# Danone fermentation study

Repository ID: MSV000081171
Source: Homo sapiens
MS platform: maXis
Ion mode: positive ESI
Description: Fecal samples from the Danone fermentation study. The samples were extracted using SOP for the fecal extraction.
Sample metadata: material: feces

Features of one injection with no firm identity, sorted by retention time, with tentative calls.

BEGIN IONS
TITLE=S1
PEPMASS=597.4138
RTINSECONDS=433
159.1144 4
171.1156 3
185.1325 2
199.1477 2
213.1655 3
227.1389 2
227.1804 4
239.1822 4
245.1540 2
247.1699 3
254.1987 3
259.1710 2
261.1817 2
273.1820 4
337.2525 2
355.2626 100 C24H35O2+
356.2668 31
357.2708 3
373.2740 39
374.2768 9
END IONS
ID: Likely formula C37H56O6 ([M+H]+, ion C37H57O6+). This ion alone may not settle the call.

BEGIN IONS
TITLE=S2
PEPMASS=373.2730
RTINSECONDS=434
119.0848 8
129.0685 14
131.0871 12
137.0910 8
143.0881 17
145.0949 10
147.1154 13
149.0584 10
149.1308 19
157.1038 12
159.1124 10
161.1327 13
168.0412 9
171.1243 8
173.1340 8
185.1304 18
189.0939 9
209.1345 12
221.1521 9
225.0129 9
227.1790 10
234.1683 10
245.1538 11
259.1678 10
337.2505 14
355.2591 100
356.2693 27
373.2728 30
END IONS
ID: Ion formula C24H37O3+; adduct and structure open.

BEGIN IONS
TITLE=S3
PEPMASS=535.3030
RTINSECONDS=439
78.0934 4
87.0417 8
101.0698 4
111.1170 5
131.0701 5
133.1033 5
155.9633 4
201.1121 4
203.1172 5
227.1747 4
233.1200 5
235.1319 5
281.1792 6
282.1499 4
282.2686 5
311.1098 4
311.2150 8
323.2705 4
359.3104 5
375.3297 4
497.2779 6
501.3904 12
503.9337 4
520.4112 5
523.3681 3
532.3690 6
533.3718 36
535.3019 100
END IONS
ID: Low-mass fragments fit 131.0701 C6H11O3+, 101.0698 C4H9N2O+. No formula scored well. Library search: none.
